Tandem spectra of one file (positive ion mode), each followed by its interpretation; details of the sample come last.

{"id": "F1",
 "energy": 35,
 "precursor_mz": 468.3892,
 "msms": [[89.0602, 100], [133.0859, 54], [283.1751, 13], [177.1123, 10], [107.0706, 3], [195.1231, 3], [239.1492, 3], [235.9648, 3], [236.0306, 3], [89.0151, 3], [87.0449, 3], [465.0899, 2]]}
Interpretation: Likely formula C24H50O7 ([M+NH4]+, ion C24H54NO7+). Class: Organooxygen compounds.
Peak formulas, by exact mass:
  283.1751 C12H27O7+ (C12H27N lost)
Ranked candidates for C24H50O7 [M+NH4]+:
  Hexaethylene glycol monododecyl ether, CCCCCCCCCCCCOCCOCCOCCOCCOCCOCCO: 0.14
  CCCCCCCCCCC(C)OCCOCCOCCOCCOCCOCCO (in silico): 0.10
  CC(C)CC(C)CC(CC(C)C)OCCOCCOCCOCCOCCOCCO: 0.05
  not listed: 0.71

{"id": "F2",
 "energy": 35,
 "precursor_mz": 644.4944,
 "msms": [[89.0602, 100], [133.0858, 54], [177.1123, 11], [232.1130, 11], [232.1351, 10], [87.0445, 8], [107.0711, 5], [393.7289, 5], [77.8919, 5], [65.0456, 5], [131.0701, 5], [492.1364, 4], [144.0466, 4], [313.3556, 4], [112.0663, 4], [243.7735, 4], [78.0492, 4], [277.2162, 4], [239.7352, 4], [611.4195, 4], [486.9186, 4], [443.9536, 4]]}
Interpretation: Likely formula C32H66O11 ([M+NH4]+, ion C32H70NO11+). Class: Organooxygen compounds.
Peak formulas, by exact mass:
  277.2162 C18H29O2+
  177.1123 C8H17O4+
  133.0858 C6H13O3+
  131.0701 C6H11O3+
  107.0711 C4H11O3+
  89.0602 C4H9O2+
  87.0445 C4H7O2+
Ranked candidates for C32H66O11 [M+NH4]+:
  CCCCCCCCCCCCOCCOCCOCCOCCOCCOCCOCCOCCOCCOCCO: 0.38
  not listed: 0.62

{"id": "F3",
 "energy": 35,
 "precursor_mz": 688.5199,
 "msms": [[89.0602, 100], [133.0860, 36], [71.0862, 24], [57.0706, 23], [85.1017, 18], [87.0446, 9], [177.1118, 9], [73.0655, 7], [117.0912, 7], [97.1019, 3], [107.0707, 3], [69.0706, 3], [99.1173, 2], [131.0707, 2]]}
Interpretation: [M+NH4]+ of C34H70O12; a weak lead is CCCCCCCCCCCCOCCOCCOCCOCCOCCOCCOCCOCCOCCOCCOCCO or something close to it. Class: Organooxygen compounds.
Peak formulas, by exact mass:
  177.1118 C8H17O4+
  133.0860 C6H13O3+
  117.0912 C6H13O2+
  89.0602 C4H9O2+
  87.0446 C4H7O2+
  85.1017 C6H13+
  73.0655 C4H9O+
  71.0862 C5H11+
  57.0706 C4H9+
Ranked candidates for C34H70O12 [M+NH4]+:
  CCCCCCCCCCCCOCCOCCOCCOCCOCCOCCOCCOCCOCCOCCOCCO: 0.57
  not listed: 0.43

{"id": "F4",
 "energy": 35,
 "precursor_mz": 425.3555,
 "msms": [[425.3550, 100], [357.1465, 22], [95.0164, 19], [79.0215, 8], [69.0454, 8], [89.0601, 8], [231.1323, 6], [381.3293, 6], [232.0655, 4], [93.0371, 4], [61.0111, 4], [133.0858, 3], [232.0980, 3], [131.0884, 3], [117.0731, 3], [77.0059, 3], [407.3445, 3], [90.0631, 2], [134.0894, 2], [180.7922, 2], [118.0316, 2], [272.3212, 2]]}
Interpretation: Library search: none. Formula: undetermined. Mass differences fit H2O to 407.3445. Small ions: 133.0858 C6H13O3+, 89.0601 C4H9O2+. Possible markers: 133.0858 (polyethylene glycol unit), 89.0601 (polyethylene glycol unit).

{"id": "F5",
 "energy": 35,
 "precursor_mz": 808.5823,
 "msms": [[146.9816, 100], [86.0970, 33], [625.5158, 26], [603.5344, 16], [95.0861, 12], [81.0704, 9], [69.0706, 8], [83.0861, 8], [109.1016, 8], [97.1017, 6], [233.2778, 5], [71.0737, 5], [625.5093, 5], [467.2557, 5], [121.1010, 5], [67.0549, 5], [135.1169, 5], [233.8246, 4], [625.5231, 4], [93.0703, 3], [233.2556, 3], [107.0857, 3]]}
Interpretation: Likely formula C44H84NO8P ([M+Na]+, ion C44H84NNaO8P+). Class: Glycerophospholipids.
Peak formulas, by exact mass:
  146.9816 C2H5NaO4P+
  135.1169 C10H15+
  121.1010 C9H13+
  109.1016 C8H13+
  97.1017 C7H13+
  95.0861 C7H11+
  86.0970 C5H12N+
  83.0861 C6H11+
  81.0704 C6H9+
  69.0706 C5H9+
  67.0549 C5H7+

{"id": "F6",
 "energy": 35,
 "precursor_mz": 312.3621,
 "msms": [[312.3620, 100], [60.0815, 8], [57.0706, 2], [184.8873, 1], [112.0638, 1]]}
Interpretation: Ion formula C21H46N+; adduct and structure open. Class: Organonitrogen compounds.
Peak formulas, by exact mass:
  312.3620 C21H46N+ precursor
  60.0815 C3H10N+
  57.0706 C4H9+
Ranked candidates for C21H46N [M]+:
  trimethyl(octadecyl)azanium, CCCCCCCCCCCCCCCCCC[N+](C)(C)C: 0.30
  not listed: 0.70

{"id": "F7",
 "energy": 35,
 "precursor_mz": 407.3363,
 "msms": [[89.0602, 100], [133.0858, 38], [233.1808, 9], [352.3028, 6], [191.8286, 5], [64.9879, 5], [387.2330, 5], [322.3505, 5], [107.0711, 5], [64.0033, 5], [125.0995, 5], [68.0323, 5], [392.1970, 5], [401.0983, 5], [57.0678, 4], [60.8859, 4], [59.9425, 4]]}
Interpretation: [M+H]+ of C22H46O6; a weak lead is Laureth-5, CCCCCCCCCCCCOCCOCCOCCOCCOCCO or something close to it. Class: Organooxygen compounds.
Peak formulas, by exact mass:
  107.0711 C4H11O3+
  64.9879 HO4+
Ranked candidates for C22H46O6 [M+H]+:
  Laureth-5, CCCCCCCCCCCCOCCOCCOCCOCCOCCO: 0.26
  not listed: 0.74

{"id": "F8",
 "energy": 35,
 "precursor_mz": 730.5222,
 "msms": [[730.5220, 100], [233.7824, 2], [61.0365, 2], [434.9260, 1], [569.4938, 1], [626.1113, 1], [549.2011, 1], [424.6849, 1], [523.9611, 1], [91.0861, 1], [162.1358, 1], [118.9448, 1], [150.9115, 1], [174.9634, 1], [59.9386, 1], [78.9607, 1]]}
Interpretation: Ion formula C41H73NNaO8+; adduct and structure open. Another ion of the same compound would help confirm this.

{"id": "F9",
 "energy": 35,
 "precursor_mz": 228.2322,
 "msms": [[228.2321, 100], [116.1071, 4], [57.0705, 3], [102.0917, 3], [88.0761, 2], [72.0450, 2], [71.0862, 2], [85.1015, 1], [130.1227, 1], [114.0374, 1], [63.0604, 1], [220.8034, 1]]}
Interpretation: [M+H]+ of C14H29NO; probably Tetradecanamide, CCCCCCCCCCCCCC(N)=O or a near isomer. Class: Fatty Acyls.
Peak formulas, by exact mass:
  228.2321 C14H30NO+ precursor
  130.1227 C7H16NO+ (C7H14 lost)
  116.1071 C6H14NO+ (C8H16 lost)
  102.0917 C5H12NO+ (C9H18 lost)
  88.0761 C4H10NO+ (C10H20 lost)
  85.1015 C6H13+ (C8H17NO lost)
  72.0450 C3H6NO+ (C11H24 lost)
  71.0862 C5H11+ (C9H19NO lost)
  57.0705 C4H9+ (C10H21NO lost)
Ranked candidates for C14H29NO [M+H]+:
  Tetradecanamide, CCCCCCCCCCCCCC(N)=O: 0.87
  not listed: 0.13

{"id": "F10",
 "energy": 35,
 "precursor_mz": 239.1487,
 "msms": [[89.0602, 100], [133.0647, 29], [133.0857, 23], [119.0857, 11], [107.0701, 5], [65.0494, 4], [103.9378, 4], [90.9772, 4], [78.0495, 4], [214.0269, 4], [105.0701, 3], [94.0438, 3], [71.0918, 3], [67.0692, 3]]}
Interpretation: Tentatively pentaethylene glycol, OCCOCCOCCOCCOCCO (C10H22O6, [M+H]+).
Peak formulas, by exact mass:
  133.0857 C6H13O3+ (C4H10O3 lost)
  119.0857 C9H11+ (CH12O6 lost)
  107.0701 C4H11O3+ (C6H12O3 lost)
  89.0602 C4H9O2+ (C6H14O4 lost)
Ranked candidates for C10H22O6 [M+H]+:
  pentaethylene glycol, OCCOCCOCCOCCOCCO: 0.52
  not listed: 0.48

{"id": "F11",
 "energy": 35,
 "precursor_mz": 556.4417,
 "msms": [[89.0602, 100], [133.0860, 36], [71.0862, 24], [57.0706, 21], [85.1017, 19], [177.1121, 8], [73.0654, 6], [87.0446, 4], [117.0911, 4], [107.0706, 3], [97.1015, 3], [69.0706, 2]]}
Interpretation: [M+NH4]+ of C28H58O9; probably Octaethylene glycol monododecyl ether, CCCCCCCCCCCCOCCOCCOCCOCCOCCOCCOCCOCCO or a near isomer. Class: Organooxygen compounds.
Peak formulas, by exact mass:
  177.1121 C8H17O4+
  133.0860 C6H13O3+
  117.0911 C6H13O2+
  89.0602 C4H9O2+
  87.0446 C4H7O2+
  85.1017 C6H13+
  73.0654 C4H9O+
  71.0862 C5H11+
  57.0706 C4H9+
Ranked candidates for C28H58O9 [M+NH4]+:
  Octaethylene glycol monododecyl ether, CCCCCCCCCCCCOCCOCCOCCOCCOCCOCCOCCOCCO: 0.74
  not listed: 0.26

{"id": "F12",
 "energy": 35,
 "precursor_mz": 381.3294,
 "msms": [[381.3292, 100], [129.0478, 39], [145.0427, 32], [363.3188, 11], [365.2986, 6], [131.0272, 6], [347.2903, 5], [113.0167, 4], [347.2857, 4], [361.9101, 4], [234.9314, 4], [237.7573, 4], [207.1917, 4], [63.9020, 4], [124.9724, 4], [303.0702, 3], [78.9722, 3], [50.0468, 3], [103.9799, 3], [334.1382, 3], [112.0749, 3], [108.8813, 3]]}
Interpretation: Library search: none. Formula: undetermined. Mass differences fit H2O to 363.3188.

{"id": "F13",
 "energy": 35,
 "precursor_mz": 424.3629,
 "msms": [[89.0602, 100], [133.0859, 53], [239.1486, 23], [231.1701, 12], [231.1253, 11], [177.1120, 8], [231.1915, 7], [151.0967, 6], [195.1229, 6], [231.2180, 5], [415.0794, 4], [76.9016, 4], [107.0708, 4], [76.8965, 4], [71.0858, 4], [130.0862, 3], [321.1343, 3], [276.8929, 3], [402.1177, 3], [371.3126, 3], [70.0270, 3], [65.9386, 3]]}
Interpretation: [M+NH4]+ of C22H46O6; a weak lead is Laureth-5, CCCCCCCCCCCCOCCOCCOCCOCCOCCO or something close to it. Class: Organooxygen compounds.
Peak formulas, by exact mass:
  239.1486 C10H23O6+ (C12H27N lost)
  195.1229 C8H19O5+
  151.0967 C6H15O4+
Ranked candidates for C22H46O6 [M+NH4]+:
  Laureth-5, CCCCCCCCCCCCOCCOCCOCCOCCOCCO: 0.64
  CCCCCCCCCCC(C)OCCOCCOCCOCCOCCO: 0.06
  not listed: 0.30

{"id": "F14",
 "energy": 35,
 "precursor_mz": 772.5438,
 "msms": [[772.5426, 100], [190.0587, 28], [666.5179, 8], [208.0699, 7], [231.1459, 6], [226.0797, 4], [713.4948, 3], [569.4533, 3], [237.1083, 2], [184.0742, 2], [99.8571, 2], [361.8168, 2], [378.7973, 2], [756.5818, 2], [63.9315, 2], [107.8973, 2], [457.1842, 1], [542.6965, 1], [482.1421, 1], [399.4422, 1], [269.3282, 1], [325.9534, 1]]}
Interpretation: [M+Na]+ of C42H75N3O8; a weak lead is bacteriohopane-,32,33,34-triol-35-cyclitolguanine, CC(CCC(O)C(O)C(O)COC1C(N=C(N)N)C(O)C(O)C1(O)CO)C1CCC2(C)C1CCC1(C)C2CCC2C3(C)CCCC(C)(C)C3CCC21C or something close to it. Class: Prenol lipids. Another ion of the same compound would help confirm this.
Peak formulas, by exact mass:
  772.5426 C42H75N3NaO8+ precursor
  713.4948 C39H68N3NaO7+•
  666.5179 C39H69N3NaO4+ (C3H6O4 lost)
  237.1083 C8H17N2O6+
  226.0797 C7H13N3NaO4+
  208.0699 C7H11N3NaO3+
  190.0587 C7H9N3NaO2+
  184.0742 C10H11NNaO+

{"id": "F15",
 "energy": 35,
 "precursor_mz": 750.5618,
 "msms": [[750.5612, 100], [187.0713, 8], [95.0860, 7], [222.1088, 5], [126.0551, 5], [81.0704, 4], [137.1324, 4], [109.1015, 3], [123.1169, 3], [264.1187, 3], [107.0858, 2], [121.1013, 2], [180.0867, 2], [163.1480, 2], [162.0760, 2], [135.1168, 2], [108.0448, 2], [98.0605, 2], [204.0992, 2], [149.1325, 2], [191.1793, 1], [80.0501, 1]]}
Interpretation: [M+H]+ of C42H75N3O8; a weak lead is bacteriohopane-,32,33,34-triol-35-cyclitolguanine, CC(CCC(O)C(O)C(O)COC1C(N=C(N)N)C(O)C(O)C1(O)CO)C1CCC2(C)C1CCC1(C)C2CCC2C3(C)CCCC(C)(C)C3CCC21C or something close to it. Class: Prenol lipids.
Peak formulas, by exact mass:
  750.5612 C42H76N3O8+ precursor
  264.1187 C9H18N3O6+
  222.1088 C7H16N3O5+
  191.1793 C14H23+
  187.0713 C7H11N2O4+
  180.0867 C6H14NO5+
  163.1480 C12H19+
  162.0760 C6H12NO4+
  149.1325 C11H17+
  137.1324 C10H17+
  135.1168 C10H15+
  126.0551 C6H8NO2+
  123.1169 C9H15+
  121.1013 C9H13+
  109.1015 C8H13+
  108.0448 C6H6NO+
  107.0858 C8H11+
  98.0605 C5H8NO+
  95.0860 C7H11+
  81.0704 C6H9+
  80.0501 C5H6N+
Ranked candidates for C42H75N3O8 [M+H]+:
  bacteriohopane-,32,33,34-triol-35-cyclitolguanine, CC(CCC(O)C(O)C(O)COC1C(N=C(N)N)C(O)C(O)C1(O)CO)C1CCC2(C)C1CCC1(C)C2CCC2C3(C)CCCC(C)(C)C3CCC21C: 0.43
  not listed: 0.57
